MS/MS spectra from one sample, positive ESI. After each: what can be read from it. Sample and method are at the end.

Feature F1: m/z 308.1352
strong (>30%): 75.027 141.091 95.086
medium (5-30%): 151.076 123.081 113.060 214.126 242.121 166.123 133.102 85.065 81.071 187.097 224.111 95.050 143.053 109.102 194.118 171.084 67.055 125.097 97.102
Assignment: Best ion formula, uncertain: C13H26NO3S2+. (p = 0.56). tR 745 s.
Peaks: 242.121 C12H20NO2S+ (CH6OS lost) | 224.111 C12H18NOS+ (CH8O2S lost) | 214.126 C11H20NOS+ (C2H6O2S lost) | 194.118 C11H16NO2+ (C2H10OS2 lost) | 171.084 C9H15OS+ (C4H11NO2S lost) | 166.123 C10H16NO+ (C3H10O2S2 lost) | 151.076 C9H11O2+ (C4H15NOS2 lost) | 143.053 C7H11OS+ (C6H15NO2S lost) | 141.091 C8H13O2+ (C5H13NOS2 lost) | 133.102 C10H13+ (C3H13NO3S2 lost) | 125.097 C8H13O+ (C5H13NO2S2 lost) | 123.081 C8H11O+ (C5H15NO2S2 lost) | 113.060 C6H9O2+ (C7H17NOS2 lost) | 109.102 C8H13+ (C5H13NO3S2 lost) | 97.102 C7H13+ | 95.086 C7H11+ | 95.050 C6H7O+ | 85.065 C5H9O+ | 81.071 C6H9+ | 75.027 C3H7S+ | 67.055 C5H7+

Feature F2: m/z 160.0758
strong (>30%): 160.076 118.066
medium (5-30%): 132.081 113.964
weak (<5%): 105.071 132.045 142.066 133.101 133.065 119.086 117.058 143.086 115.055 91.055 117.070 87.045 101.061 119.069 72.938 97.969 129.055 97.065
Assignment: [M+H]+ of C10H9NO, probably Indole-3-acetaldehyde, O=CCc1c[nH]c2ccccc12. (p = 0.75). tR 739 s.
Chance of each structure for C10H9NO [M+H]+: Indole-3-acetaldehyde, O=CCc1c[nH]c2ccccc12, p=75% | none of these, p=25%
Peaks: 160.076 C10H10NO+ precursor | 142.066 C10H8N+ (H2O lost) | 133.065 C9H9O+ (HCN lost) | 132.081 C9H10N+ (CO lost) | 132.045 C8H6NO+ (C2H4 lost) | 118.066 C8H8N+ (C2H2O lost) | 117.070 C9H9+ (HNCO lost) | 115.055 C9H7+ (CH3NO lost) | 105.071 C8H9+ (C2HNO lost) | 91.055 C7H7+ (C3H3NO lost)

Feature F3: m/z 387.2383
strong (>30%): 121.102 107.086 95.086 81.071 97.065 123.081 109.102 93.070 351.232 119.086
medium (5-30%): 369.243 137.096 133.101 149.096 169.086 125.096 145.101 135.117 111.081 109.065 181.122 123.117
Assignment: Low-mass fragments fit 145.101 C11H13+, 135.117 C10H15+, 133.101 C10H13+, 123.117 C9H15+, 121.102 C9H13+, 119.086 C9H11+, 109.102 C8H13+, 109.065 C7H9O+, 107.086 C8H11+, 97.065 C6H9O+, 95.086 C7H11+, 93.070 C7H9+, 81.071 C6H9+. No confident formula. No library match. tR 736 s.

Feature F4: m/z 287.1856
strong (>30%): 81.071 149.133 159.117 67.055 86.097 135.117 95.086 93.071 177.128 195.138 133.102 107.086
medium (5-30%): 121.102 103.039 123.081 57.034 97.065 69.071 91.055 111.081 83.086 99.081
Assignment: Low-mass fragments fit 149.133 C11H17+, 135.117 C10H15+, 121.102 C9H13+, 111.081 C7H11O+, 107.086 C8H11+, 103.039 C4H7O3+, 99.081 C6H11O+, 97.065 C6H9O+, 95.086 C7H11+, 93.071 C7H9+, 86.097 C5H12N+, 83.086 C6H11+, 81.071 C6H9+, 69.071 C5H9+, 67.055 C5H7+, 57.034 C3H5O+. Often a marker: 86.097 (leucine or isoleucine immonium); isomers are possible. No confident formula. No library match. tR 745 s.

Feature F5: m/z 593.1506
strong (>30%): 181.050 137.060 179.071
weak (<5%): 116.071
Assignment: Best ion formula, uncertain: C27H29O15+. (p = 0.53). tR 730 s.
Peaks: 181.050 C9H9O4+ | 179.071 C10H11O3+ | 137.060 C8H9O2+

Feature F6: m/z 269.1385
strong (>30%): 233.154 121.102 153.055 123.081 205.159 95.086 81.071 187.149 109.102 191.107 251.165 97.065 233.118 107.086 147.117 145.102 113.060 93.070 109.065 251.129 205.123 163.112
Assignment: The ion is C14H21O5+. This scan alone may not settle the call. (p = 0.97). tR 735 s.
Peaks: 251.129 C14H19O4+ (H2O lost) | 233.118 C14H17O3+ (2 H2O lost) | 205.123 C13H17O2+ (CH2O2 + H2O lost) | 191.107 C12H15O2+ (C2H6O3 lost) | 163.112 C11H15O+ (C3H6O4 lost) | 153.055 C8H9O3+ (C6H12O2 lost) | 147.117 C11H15+ (C3H6O5 lost) | 145.102 C11H13+ (C3H8O5 lost) | 123.081 C8H11O+ (C6H10O4 lost) | 121.102 C9H13+ (C5H8O5 lost) | 113.060 C6H9O2+ (C8H12O3 lost) | 109.102 C8H13+ (C6H8O5 lost) | 109.065 C7H9O+ (C7H12O4 lost) | 107.086 C8H11+ (C6H10O5 lost) | 97.065 C6H9O+ (C8H12O4 lost) | 95.086 C7H11+ (C7H10O5 lost) | 93.070 C7H9+ (C7H12O5 lost) | 81.071 C6H9+ (C8H12O5 lost)

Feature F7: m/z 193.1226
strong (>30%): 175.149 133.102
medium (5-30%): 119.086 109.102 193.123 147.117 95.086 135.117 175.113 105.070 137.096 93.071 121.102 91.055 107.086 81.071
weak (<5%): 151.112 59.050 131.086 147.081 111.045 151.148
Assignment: The ion is C12H17O2+. (p = 1.00). tR 733 s.
Peaks: 193.123 C12H17O2+ precursor | 175.113 C12H15O+ (H2O lost) | 151.112 C10H15O+ (C2H2O lost) | 147.117 C11H15+ (CH2O2 lost) | 147.081 C10H11O+ (C2H6O lost) | 137.096 C9H13O+ (C3H4O lost) | 135.117 C10H15+ (C2H2O2 lost) | 133.102 C10H13+ (C2H4O2 lost) | 131.086 C10H11+ (C2H6O2 lost) | 121.102 C9H13+ (C3H4O2 lost) | 119.086 C9H11+ (C3H6O2 lost) | 111.045 C6H7O2+ (C6H10 lost) | 109.102 C8H13+ (C4H4O2 lost) | 107.086 C8H11+ (C4H6O2 lost) | 105.070 C8H9+ (C4H8O2 lost) | 95.086 C7H11+ (C5H6O2 lost) | 93.071 C7H9+ (C5H8O2 lost) | 91.055 C7H7+ (C5H10O2 lost) | 81.071 C6H9+ (C6H8O2 lost) | 59.050 C3H7O+ (C9H10O lost)

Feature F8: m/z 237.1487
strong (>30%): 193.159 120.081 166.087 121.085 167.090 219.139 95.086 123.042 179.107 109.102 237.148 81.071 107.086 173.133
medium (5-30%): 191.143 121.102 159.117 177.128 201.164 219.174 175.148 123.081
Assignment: Neutral losses: H2O to 219.139, CO2 to 193.159, CH2O2 to 191.143, CH2O2 + H2O to 173.133. Low-mass fragments fit 173.133 C13H17+, 159.117 C12H15+, 121.102 C9H13+, 109.102 C8H13+, 107.086 C8H11+, 95.086 C7H11+, 81.071 C6H9+. No confident formula. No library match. tR 734 s.

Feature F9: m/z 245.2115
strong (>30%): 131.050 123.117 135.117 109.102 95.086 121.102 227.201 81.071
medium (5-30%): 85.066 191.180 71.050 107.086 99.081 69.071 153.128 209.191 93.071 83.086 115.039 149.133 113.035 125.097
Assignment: Likely formula C14H28O3 ([M+H]+, ion C14H29O3+). (p = 0.95). tR 735 s.
Peaks: 227.201 C14H27O2+ (H2O lost) | 209.191 C14H25O+ (2 H2O lost) | 191.180 C14H23+ (3 H2O lost) | 149.133 C11H17+ (C3H12O3 lost) | 125.097 C8H13O+ (C6H16O2 lost) | 123.117 C9H15+ (C5H14O3 lost) | 121.102 C9H13+ (C5H16O3 lost) | 109.102 C8H13+ (C6H16O3 lost) | 107.086 C8H11+ (C6H18O3 lost) | 99.081 C6H11O+ (C8H18O2 lost) | 95.086 C7H11+ (C7H18O3 lost) | 93.071 C7H9+ (C7H20O3 lost) | 85.066 C5H9O+ (C9H20O2 lost) | 83.086 C6H11+ (C8H18O3 lost) | 81.071 C6H9+ (C8H20O3 lost) | 71.050 C4H7O+ (C10H22O2 lost) | 69.071 C5H9+ (C9H20O3 lost)

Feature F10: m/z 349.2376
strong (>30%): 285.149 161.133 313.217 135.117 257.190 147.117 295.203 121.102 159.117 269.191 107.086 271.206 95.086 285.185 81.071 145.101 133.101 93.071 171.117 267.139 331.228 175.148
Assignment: The ion is C21H33O4+. (p = 1.00). tR 731 s.
Peaks: 331.228 C21H31O3+ (H2O lost) | 313.217 C21H29O2+ (2 H2O lost) | 285.185 C19H25O2+ (C2H8O2 lost) | 271.206 C19H27O+ (C2H6O3 lost) | 269.191 C19H25O+ (C2H8O3 lost) | 257.190 C18H25O+ (C3H8O3 lost) | 175.148 C13H19+ (C8H14O4 lost) | 171.117 C13H15+ (C8H18O4 lost) | 161.133 C12H17+ (C9H16O4 lost) | 159.117 C12H15+ (C9H18O4 lost) | 147.117 C11H15+ | 145.101 C11H13+ | 135.117 C10H15+ | 133.101 C10H13+ | 121.102 C9H13+ | 107.086 C8H11+ | 95.086 C7H11+ | 93.071 C7H9+ | 81.071 C6H9+

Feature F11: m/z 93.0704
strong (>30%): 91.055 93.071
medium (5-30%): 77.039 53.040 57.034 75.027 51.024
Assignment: The ion is C7H9+. tR 744 s.

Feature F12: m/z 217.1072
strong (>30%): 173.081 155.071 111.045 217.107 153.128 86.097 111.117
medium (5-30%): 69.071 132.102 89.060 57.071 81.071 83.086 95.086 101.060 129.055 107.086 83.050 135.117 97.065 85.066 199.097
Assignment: Neutral losses: H2O to 199.097, C5H8O4 to 85.066. Low-mass fragments fit 111.117 C8H15+, 111.045 C6H7O2+, 107.086 C8H11+, 101.060 C5H9O2+, 97.065 C6H9O+, 95.086 C7H11+, 89.060 C4H9O2+, 86.097 C5H12N+, 85.066 C5H9O+, 83.086 C6H11+, 83.050 C5H7O+, 81.071 C6H9+, 69.071 C5H9+, 57.071 C4H9+. Often a marker: 89.060 (polyethylene glycol unit), 86.097 (leucine or isoleucine immonium); isomers are possible. No confident formula. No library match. tR 741 s.

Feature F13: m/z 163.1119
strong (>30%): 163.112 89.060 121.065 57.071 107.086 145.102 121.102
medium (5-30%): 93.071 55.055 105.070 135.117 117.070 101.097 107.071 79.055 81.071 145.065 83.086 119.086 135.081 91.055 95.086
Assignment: The ion is C11H15O+. (p = 0.97). tR 745 s.
Peaks: 163.112 C11H15O+ precursor | 145.102 C11H13+ (H2O lost) | 135.117 C10H15+ (CO lost) | 135.081 C9H11O+ (C2H4 lost) | 121.102 C9H13+ (C2H2O lost) | 121.065 C8H9O+ (C3H6 lost) | 119.086 C9H11+ (C2H4O lost) | 117.070 C9H9+ (C2H6O lost) | 107.086 C8H11+ (C3H4O lost) | 105.070 C8H9+ (C3H6O lost) | 95.086 C7H11+ (C4H4O lost) | 93.071 C7H9+ (C4H6O lost) | 91.055 C7H7+ (C4H8O lost) | 83.086 C6H11+ (C5H4O lost) | 81.071 C6H9+ (C5H6O lost) | 79.055 C6H7+ (C5H8O lost) | 57.071 C4H9+ (C7H6O lost) | 55.055 C4H7+ (C7H8O lost)

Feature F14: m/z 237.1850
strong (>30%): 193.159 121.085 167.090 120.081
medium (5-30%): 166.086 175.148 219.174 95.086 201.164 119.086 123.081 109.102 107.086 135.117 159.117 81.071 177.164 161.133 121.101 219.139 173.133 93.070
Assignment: Neutral losses: H2O to 219.174, 2 H2O to 201.164. Low-mass fragments fit 161.133 C12H17+, 135.117 C10H15+, 121.101 C9H13+, 119.086 C9H11+, 109.102 C8H13+, 107.086 C8H11+, 95.086 C7H11+, 93.070 C7H9+, 81.071 C6H9+. No confident formula. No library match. tR 731 s.

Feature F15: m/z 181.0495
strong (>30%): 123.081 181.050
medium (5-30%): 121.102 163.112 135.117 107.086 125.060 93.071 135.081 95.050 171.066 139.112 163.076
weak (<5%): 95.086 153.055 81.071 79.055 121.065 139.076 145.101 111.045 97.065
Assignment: The ion is C9H9O4+. Some main peaks are unassigned, so the spectrum may be mixed. tR 730 s.

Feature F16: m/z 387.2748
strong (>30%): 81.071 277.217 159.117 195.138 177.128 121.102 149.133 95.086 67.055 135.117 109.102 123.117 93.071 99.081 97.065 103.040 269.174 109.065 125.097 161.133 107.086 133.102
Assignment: Tentatively the lipid MG 18:2;O2 (C21H38O6, [M+H]+). (p = 0.51). tR 746 s.
Peaks: 277.217 C18H29O2+ (C3H10O4 lost) | 195.138 C12H19O2+ (C9H20O4 lost) | 177.128 C12H17O+ | 161.133 C12H17+ | 159.117 C12H15+ | 149.133 C11H17+ | 135.117 C10H15+ | 133.102 C10H13+ | 125.097 C8H13O+ | 123.117 C9H15+ | 121.102 C9H13+ | 109.102 C8H13+ | 109.065 C7H9O+ | 107.086 C8H11+ | 103.040 C4H7O3+ | 99.081 C6H11O+ | 97.065 C6H9O+ | 95.086 C7H11+ | 93.071 C7H9+ | 81.071 C6H9+ | 67.055 C5H7+

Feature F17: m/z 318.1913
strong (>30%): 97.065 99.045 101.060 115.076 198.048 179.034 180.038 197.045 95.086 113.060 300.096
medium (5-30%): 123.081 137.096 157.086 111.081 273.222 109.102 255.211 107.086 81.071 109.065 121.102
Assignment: Likely formula C15H24O6 ([M+NH4]+, ion C15H28NO6+). (p = 0.87). tR 733 s.
Peaks: 157.086 C8H13O3+ (C7H15NO3 lost) | 137.096 C9H13O+ (C6H15NO5 lost) | 123.081 C8H11O+ (C7H17NO5 lost) | 121.102 C9H13+ (C6H15NO6 lost) | 115.076 C6H11O2+ | 113.060 C6H9O2+ | 111.081 C7H11O+ | 109.102 C8H13+ | 109.065 C7H9O+ | 107.086 C8H11+ | 101.060 C5H9O2+ | 99.045 C5H7O2+ | 97.065 C6H9O+ | 95.086 C7H11+ | 81.071 C6H9+

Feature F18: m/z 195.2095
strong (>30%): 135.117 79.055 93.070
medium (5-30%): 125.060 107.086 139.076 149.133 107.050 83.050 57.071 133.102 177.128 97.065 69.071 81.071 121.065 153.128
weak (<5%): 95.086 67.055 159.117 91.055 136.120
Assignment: Low-mass fragments fit 81.071 C6H9+. No confident formula. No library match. tR 743 s.

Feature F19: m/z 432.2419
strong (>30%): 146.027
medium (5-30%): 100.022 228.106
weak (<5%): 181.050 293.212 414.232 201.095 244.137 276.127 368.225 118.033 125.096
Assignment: Likely formula C21H37NO6S ([M+H]+, ion C21H38NO6S+). This scan alone may not settle the call. (p = 0.84). tR 739 s.
Peaks: 414.232 C21H36NO5S+ (H2O lost) | 293.212 C18H29O3+ (C3H9NO3S lost) | 228.106 C11H18NO2S+ | 201.095 C10H17O2S+ | 181.050 C9H9O4+ | 146.027 C5H8NO2S+ | 100.022 C4H6NS+

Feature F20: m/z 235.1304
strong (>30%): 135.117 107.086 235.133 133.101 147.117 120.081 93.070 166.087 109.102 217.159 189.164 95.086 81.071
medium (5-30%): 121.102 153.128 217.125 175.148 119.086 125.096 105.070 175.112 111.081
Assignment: Low-mass fragments fit 135.117 C10H15+, 121.102 C9H13+, 111.081 C7H11O+, 109.102 C8H13+, 107.086 C8H11+, 95.086 C7H11+, 93.070 C7H9+, 81.071 C6H9+. No confident formula. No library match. tR 743 s.

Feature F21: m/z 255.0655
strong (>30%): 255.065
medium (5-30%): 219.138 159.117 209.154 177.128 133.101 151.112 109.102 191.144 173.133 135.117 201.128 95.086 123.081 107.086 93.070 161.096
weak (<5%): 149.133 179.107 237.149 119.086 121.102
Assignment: No confident formula. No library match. tR 743 s.

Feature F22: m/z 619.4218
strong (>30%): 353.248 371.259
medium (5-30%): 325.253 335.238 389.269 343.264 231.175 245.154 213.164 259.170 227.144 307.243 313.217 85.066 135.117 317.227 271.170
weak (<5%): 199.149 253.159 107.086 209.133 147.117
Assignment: Likely formula C36H58O8 ([M+H]+, ion C36H59O8+). (p = 0.81). tR 743 s.
Peaks: 389.269 C24H37O4+ | 371.259 C24H35O3+ | 353.248 C24H33O2+ | 343.264 C23H35O2+ | 335.238 C24H31O+ | 325.253 C23H33O+ | 317.227 C24H29+ | 313.217 C21H29O2+ | 307.243 C23H31+ | 271.170 C18H23O2+ | 259.170 C17H23O2+ | 245.154 C16H21O2+ | 231.175 C16H23O+ | 227.144 C16H19O+ | 213.164 C16H21+ | 199.149 C15H19+ | 135.117 C10H15+ | 85.066 C5H9O+

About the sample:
Organism or sample type: Mus musculus
Acquired on: Q-Exactive
Study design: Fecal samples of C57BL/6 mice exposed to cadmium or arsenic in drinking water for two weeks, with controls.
Time: 2 weeks exposure
Medium: drinking water
Strain: C57BL/6
Material: feces
Method: nanoLC Q-Exactive positive DDA
Data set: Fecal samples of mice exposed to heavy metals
